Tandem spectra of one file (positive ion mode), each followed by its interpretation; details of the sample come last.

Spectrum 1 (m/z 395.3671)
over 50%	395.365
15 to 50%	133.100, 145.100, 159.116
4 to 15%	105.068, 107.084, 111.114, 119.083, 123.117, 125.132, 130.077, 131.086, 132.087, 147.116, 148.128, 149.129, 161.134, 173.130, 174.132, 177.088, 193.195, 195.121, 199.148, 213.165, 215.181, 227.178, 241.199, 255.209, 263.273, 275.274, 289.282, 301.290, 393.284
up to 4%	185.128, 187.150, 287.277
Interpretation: Ion formula probably C29H47+. This scan alone may not settle the call. Retention 8.4 min.
Annotated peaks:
- 105.068 = C8H9+
- 107.084 = C8H11+
- 111.114 = C8H15+
- 119.083 = C9H11+
- 123.117 = C9H15+
- 125.132 = C9H17+
- 131.086 = C10H11+
- 133.100 = C10H13+
- 145.100 = C11H13+
- 147.116 = C11H15+
- 159.116 = C12H15+
- 173.130 = C13H17+
- 193.195 = C14H25+
- 199.148 = C15H19+
- 213.165 = C16H21+
- 215.181 = C16H23+
- 227.178 = C17H23+
- 255.209 = C19H27+
- 263.273 = C19H35+
- 275.274 = C20H35+
- 301.290 = C22H37+
- 395.365 = C29H47+ precursor

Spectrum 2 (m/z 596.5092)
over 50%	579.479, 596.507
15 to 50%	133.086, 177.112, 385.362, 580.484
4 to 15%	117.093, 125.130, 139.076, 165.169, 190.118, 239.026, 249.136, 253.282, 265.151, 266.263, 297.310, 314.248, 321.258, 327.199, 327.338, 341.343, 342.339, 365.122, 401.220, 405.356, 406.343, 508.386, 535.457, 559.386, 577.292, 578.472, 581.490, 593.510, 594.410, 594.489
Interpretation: Ion C32H70NO8+, likely [M+NH4]+ of C32H66O8; structure open. Class: Organooxygen compounds. This scan alone may not settle the call. Retention 8.6 min.
Candidates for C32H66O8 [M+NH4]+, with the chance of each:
- CCCCCCCCCCCCCCCCCCOCCOCCOCCOCCOCCOCCOCCO, p=0.38
- none of these, p=0.62
Annotated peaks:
- 125.130 = C9H17+
- 139.076 = C8H11O2+
- 297.310 = C20H41O+
- 314.248 = C21H32NO+
- 327.199 = C14H31O8+
- 405.356 = C23H49O5+
- 535.457 = C30H63O7+
- 579.479 = C32H67O8+
- 596.507 = C32H70NO8+ precursor

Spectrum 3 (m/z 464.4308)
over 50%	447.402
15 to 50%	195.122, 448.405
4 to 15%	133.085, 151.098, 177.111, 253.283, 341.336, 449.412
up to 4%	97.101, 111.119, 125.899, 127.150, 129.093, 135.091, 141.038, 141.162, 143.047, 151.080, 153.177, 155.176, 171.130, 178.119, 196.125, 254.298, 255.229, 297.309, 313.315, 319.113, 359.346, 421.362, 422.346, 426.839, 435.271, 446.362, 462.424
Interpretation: [M+NH4]+ of C26H54O5; a weak lead is 2-[2-[2-(2-octadecoxyethoxy)ethoxy]ethoxy]ethanol, CCCCCCCCCCCCCCCCCCOCCOCCOCCOCCO or something close to it. Class: Organooxygen compounds. Retention 8.7 min.
Candidates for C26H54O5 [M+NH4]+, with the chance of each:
- 2-[2-[2-(2-octadecoxyethoxy)ethoxy]ethoxy]ethanol, CCCCCCCCCCCCCCCCCCOCCOCCOCCOCCO, p=0.53
- none of these, p=0.47
Annotated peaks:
- 195.122 = C8H19O5+
- 447.402 = C26H55O5+

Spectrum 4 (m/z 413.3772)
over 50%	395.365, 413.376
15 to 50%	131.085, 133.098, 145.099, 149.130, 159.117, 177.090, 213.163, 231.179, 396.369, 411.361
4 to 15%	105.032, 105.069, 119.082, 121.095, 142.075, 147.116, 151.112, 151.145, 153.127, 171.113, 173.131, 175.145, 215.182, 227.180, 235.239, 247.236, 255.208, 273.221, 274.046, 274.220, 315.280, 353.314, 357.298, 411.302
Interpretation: Ion formula probably C29H49O+. Retention 8.5 min.
Annotated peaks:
- 105.032 = C7H5O+
- 105.069 = C8H9+
- 131.085 = C10H11+
- 145.099 = C11H13+
- 147.116 = C11H15+
- 149.130 = C11H17+
- 151.112 = C10H15O+
- 153.127 = C10H17O+
- 159.117 = C12H15+
- 173.131 = C13H17+
- 213.163 = C16H21+
- 227.180 = C17H23+
- 235.239 = C17H31+
- 255.208 = C19H27+
- 273.221 = C19H29O+
- 353.314 = C26H41+
- 395.365 = C29H47+
- 413.376 = C29H49O+ precursor

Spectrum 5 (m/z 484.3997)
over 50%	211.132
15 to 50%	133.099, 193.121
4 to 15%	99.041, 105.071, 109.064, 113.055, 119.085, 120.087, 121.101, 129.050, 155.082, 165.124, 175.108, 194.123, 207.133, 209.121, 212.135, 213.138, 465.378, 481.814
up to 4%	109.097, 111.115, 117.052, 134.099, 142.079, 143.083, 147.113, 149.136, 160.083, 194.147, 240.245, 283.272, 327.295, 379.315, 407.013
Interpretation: Ion C28H54NO5+, likely [M+NH4]+ of C28H50O5; structure open. This scan alone may not settle the call. Retention 8.4 min.
Annotated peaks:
- 105.071 = C8H9+
- 109.064 = C7H9O+
- 119.085 = C9H11+
- 121.101 = C9H13+
- 133.099 = C10H13+
- 193.121 = C12H17O2+
- 211.132 = C12H19O3+

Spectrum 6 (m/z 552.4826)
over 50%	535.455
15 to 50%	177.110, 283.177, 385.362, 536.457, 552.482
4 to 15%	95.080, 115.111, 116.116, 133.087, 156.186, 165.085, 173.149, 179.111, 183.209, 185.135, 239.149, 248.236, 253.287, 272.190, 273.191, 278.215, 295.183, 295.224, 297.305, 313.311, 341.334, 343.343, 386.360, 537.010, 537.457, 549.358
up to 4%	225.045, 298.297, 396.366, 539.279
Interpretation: Ion C30H66NO7+, likely [M+NH4]+ of C30H62O7; structure open. Class: Organooxygen compounds. This scan alone may not settle the call. Retention 8.6 min.
Candidates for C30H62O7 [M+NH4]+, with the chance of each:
- CCCCCCCCCCCCCCCCCCOCCOCCOCCOCCOCCOCCO, p=0.44
- none of these, p=0.56
Annotated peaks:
- 115.111 = C7H15O+
- 183.209 = C13H27+
- 239.149 = C10H23O6+
- 248.236 = C17H30N+
- 253.287 = C18H37+
- 295.224 = C18H31O3+
- 535.455 = C30H63O7+
- 552.482 = C30H66NO7+ precursor

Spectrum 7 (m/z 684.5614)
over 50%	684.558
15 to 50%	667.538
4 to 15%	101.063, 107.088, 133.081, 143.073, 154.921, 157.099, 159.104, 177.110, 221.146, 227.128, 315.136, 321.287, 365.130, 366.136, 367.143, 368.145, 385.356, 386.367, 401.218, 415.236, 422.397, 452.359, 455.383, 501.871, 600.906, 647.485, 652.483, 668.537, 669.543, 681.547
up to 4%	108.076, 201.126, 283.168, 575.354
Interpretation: Ion formula probably C36H78NO10+. The call may need more than this one scan. Retention 8.5 min.

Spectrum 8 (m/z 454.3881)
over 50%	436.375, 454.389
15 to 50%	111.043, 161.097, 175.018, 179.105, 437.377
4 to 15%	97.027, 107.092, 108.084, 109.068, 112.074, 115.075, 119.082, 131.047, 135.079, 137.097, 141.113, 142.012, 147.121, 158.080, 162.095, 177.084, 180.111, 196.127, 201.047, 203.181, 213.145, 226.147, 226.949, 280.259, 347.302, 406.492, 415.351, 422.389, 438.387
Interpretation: Ion formula probably C27H52NO4+. This scan alone may not settle the call. Retention 8.7 min.
Annotated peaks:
- 97.027 = C5H5O2+
- 111.043 = C6H7O2+
- 112.074 = C6H10NO+
- 115.075 = C6H11O2+
- 131.047 = C9H7O+
- 135.079 = C9H11O+
- 137.097 = C9H13O+
- 158.080 = C7H12NO3+
- 161.097 = C11H13O+
- 179.105 = C11H15O2+
- 213.145 = C12H21O3+
- 280.259 = C18H34NO+
- 436.375 = C27H50NO3+
- 454.389 = C27H52NO4+ precursor

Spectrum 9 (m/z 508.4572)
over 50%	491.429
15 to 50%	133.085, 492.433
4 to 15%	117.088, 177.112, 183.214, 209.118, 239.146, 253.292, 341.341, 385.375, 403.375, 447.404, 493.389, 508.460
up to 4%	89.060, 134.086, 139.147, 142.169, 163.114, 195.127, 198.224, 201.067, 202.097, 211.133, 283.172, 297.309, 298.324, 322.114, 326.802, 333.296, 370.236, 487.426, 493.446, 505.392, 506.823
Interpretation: Ion C28H62NO6+, likely [M+NH4]+ of C28H58O6; structure open. Class: Organooxygen compounds. This scan alone may not settle the call. Retention 8.7 min.
Candidates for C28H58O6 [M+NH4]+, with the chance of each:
- 2-[2-[2-[2-(2-octadecoxyethoxy)ethoxy]ethoxy]ethoxy]ethanol, CCCCCCCCCCCCCCCCCCOCCOCCOCCOCCOCCO, p=0.36
- none of these, p=0.64
Annotated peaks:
- 239.146 = C10H23O6+
- 403.375 = C24H51O4+
- 447.404 = C26H55O5+
- 491.429 = C28H59O6+

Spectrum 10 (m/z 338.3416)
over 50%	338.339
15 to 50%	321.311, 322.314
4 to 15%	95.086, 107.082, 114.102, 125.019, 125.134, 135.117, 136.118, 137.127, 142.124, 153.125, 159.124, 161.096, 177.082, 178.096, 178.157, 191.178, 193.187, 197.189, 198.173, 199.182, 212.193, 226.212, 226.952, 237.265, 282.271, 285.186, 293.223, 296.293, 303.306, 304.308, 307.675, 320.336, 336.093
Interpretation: Ion formula probably C22H44NO+. Retention 8.4 min.

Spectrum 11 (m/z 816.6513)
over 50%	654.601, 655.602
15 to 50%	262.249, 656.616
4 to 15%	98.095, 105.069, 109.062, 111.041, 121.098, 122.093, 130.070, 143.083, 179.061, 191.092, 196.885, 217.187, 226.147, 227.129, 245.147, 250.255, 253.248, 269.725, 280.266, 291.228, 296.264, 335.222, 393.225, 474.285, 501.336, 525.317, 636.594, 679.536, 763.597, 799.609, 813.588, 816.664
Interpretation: A weak lead: HexCer 40:1;O4, C46H89NO10, [M+H]+. Retention 8.4 min.
Annotated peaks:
- 98.095 = C6H12N+
- 105.069 = C8H9+
- 143.083 = C11H11+
- 227.129 = C12H19O4+
- 262.249 = C18H32N+
- 291.228 = C19H31O2+
- 393.225 = C22H33O6+
- 501.336 = C27H49O8+
- 636.594 = C40H78NO4+
- 654.601 = C40H80NO5+
- 655.602 = C44H79O3+
- 656.616 = C40H82NO5+
- 679.536 = C37H75O10+
- 763.597 = C46H83O8+

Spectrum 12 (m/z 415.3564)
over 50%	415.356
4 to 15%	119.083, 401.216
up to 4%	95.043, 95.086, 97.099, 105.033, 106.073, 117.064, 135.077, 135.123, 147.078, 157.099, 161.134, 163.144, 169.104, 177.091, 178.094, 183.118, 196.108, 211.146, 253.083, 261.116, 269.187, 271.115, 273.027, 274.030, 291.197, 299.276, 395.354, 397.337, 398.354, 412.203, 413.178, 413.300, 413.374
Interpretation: Ion formula probably C28H47O2+. This scan alone may not settle the call. Retention 8.4 min.

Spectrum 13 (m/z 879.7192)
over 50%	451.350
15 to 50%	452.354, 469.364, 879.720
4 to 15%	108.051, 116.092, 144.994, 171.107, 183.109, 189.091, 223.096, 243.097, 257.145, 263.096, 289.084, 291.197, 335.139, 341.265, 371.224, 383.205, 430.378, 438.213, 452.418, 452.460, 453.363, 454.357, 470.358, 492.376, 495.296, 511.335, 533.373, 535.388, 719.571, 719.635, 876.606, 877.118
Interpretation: Ion formula probably C58H96NaO4+. This scan alone may not settle the call. Retention 8.6 min.
Annotated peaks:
- 189.091 = C12H13O2+
- 223.096 = C12H15O4+
- 291.197 = C18H27O3+
- 371.224 = C23H31O4+
- 453.363 = C29H50NaO2+
- 535.388 = C37H52NaO+
- 719.571 = C49H76NaO2+
- 879.720 = C58H96NaO4+ precursor

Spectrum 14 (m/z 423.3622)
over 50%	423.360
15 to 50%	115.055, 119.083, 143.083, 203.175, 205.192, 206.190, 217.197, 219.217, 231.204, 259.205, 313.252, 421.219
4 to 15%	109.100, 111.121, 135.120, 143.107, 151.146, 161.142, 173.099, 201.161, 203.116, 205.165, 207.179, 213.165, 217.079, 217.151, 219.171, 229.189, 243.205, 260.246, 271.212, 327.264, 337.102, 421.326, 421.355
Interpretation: Ion formula probably C30H47O+. This scan alone may not settle the call. Retention 8.4 min.

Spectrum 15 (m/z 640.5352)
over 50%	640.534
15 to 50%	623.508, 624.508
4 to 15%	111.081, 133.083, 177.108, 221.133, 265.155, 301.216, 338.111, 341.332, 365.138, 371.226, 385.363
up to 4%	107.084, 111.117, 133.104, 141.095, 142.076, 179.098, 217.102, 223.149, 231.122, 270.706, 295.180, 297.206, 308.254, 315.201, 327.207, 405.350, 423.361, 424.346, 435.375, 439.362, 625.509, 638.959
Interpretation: Ion formula probably C34H74NO9+. This scan alone may not settle the call. Retention 8.6 min.
Annotated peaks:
- 107.084 = C8H11+
- 111.081 = C7H11O+
- 111.117 = C8H15+
- 221.133 = C17H17+
- 223.149 = C17H19+
- 231.122 = C11H19O5+
- 297.206 = C17H29O4+
- 301.216 = C20H29O2+
- 308.254 = C19H34NO2+
- 371.226 = C16H35O9+
- 623.508 = C34H71O9+
- 624.508 = C33H70NO9+
- 640.534 = C34H74NO9+ precursor

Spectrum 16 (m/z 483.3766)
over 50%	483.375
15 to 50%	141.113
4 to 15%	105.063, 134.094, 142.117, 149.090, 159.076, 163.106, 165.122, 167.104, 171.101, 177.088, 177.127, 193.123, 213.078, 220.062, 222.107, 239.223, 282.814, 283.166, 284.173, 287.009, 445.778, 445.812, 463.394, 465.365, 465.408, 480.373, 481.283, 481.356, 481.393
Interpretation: Ion formula probably C27H51N2O5+. Another ion of the same compound would help confirm this. Retention 8.6 min.
Annotated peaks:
- 134.094 = C9H12N+
- 149.090 = C5H13N2O3+
- 159.076 = C6H11N2O3+
- 163.106 = C6H15N2O3+
- 165.122 = C6H17N2O3+
- 167.104 = C10H15O2+
- 171.101 = C9H15O3+
- 177.088 = C11H13O2+
- 177.127 = C12H17O+
- 193.123 = C12H17O2+
- 283.166 = C14H23N2O4+
- 465.365 = C27H49N2O4+
- 483.375 = C27H51N2O5+ precursor

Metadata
Organism: Homo sapiens
Acquired on: maXis
Study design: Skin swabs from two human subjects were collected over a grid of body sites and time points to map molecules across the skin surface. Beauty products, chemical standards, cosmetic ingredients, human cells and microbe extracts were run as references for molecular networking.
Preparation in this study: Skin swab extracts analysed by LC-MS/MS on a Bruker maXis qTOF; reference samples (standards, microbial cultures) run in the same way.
Material: skin swab
Data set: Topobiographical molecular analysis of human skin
